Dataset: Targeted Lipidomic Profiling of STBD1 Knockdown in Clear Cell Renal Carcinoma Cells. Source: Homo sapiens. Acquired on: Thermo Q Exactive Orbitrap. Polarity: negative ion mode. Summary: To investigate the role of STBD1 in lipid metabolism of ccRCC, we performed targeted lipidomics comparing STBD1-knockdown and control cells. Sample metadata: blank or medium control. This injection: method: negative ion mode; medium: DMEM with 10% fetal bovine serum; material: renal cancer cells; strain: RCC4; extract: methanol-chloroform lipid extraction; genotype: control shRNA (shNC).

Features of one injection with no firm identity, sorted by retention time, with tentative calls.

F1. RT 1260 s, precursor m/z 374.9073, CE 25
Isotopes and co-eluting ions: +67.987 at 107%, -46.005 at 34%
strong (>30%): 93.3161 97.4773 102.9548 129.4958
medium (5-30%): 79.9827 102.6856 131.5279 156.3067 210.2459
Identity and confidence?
Probably not a sample metabolite as such: salt cluster ion, C5H5O10ClNa5-. A better scan would help confirm this.

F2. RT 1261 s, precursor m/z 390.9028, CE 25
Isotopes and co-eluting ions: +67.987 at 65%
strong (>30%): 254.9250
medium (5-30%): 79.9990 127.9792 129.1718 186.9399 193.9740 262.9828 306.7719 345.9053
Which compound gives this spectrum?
Reads as inorganic or metal-containing ion.

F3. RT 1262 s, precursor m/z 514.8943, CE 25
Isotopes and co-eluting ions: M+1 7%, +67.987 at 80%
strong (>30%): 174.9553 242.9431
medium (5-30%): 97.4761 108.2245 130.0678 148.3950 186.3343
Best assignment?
Reads as inorganic or metal-containing ion. A better scan would help confirm this.

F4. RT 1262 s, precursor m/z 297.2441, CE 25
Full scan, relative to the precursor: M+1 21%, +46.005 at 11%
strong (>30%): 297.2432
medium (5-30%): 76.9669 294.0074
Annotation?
The ion is C18H33O3-. May be an in-source fragment.

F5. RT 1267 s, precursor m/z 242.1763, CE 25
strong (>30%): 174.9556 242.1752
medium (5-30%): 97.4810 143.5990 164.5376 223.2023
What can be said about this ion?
Best ion formula, uncertain: C13H24NO3-. A better scan would help confirm this. Some main peaks are unassigned, so the spectrum may be mixed.

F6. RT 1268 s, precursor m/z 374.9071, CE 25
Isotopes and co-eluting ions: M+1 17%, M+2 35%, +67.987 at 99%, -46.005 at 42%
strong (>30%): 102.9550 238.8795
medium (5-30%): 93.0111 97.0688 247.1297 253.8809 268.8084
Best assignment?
Reads as inorganic or metal-containing ion.

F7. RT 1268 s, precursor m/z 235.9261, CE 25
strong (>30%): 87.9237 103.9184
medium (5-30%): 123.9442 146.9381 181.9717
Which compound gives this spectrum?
Reads as inorganic or metal-containing ion.

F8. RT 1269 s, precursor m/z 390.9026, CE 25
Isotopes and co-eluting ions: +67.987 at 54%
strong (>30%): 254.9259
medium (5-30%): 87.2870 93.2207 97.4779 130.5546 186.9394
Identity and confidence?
Probably not a sample metabolite as such: salt cluster ion, C2H7N2O13Na2K2-.

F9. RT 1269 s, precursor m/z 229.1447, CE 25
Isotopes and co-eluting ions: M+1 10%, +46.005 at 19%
strong (>30%): 181.8962 229.1443 [C12H21O4- precursor]
medium (5-30%): 90.0685 211.1338 [C12H19O3- (loss of H2O)]
Which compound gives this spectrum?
The ion is C12H21O4-.

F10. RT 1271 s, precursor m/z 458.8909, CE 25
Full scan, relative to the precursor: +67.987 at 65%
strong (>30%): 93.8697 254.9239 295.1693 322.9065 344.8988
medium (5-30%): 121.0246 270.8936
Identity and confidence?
Reads as inorganic or metal-containing ion.

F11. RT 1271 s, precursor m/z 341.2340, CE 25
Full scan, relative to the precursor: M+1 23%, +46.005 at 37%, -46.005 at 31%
strong (>30%): 297.2432 [C18H33O3- (loss of CO2)]
medium (5-30%): 112.0779 146.0170 222.8402
What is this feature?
Best ion formula, uncertain: C19H33O5-. A better scan would help confirm this.

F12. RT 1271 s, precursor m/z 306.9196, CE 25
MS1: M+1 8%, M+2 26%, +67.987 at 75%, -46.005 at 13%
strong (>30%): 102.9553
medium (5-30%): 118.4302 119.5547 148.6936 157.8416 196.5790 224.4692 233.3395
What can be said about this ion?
Reads as inorganic or metal-containing ion. A better scan would help confirm this.

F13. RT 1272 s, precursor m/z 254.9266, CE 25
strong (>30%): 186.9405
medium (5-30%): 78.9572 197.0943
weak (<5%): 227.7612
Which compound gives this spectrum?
Reads as inorganic or metal-containing ion. The spectrum may be mixed.

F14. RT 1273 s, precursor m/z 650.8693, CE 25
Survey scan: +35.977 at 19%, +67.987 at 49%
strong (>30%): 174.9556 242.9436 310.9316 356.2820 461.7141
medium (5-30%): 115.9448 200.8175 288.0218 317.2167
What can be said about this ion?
Reads as inorganic or metal-containing ion. A better scan would help confirm this.

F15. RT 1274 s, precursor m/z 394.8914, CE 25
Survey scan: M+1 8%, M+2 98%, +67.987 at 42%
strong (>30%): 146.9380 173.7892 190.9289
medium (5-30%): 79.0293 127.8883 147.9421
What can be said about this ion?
Reads as inorganic or metal-containing ion.

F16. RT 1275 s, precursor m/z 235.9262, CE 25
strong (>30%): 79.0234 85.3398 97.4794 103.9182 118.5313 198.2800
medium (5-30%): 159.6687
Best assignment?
Reads as inorganic or metal-containing ion. A better scan would help confirm this.

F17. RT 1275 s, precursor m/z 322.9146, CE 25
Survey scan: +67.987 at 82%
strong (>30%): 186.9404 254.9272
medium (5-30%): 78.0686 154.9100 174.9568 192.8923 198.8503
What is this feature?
Probably not a sample metabolite as such: salt cluster ion, C2H6O7F3Na2K2-.

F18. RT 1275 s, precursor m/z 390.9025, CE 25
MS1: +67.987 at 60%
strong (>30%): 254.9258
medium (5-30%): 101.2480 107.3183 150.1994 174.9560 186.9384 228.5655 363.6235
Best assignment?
Reads as inorganic or metal-containing ion.

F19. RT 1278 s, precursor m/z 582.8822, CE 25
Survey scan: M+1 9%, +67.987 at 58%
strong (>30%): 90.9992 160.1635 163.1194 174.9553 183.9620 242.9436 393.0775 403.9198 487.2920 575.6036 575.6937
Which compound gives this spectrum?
Reads as inorganic or metal-containing ion.
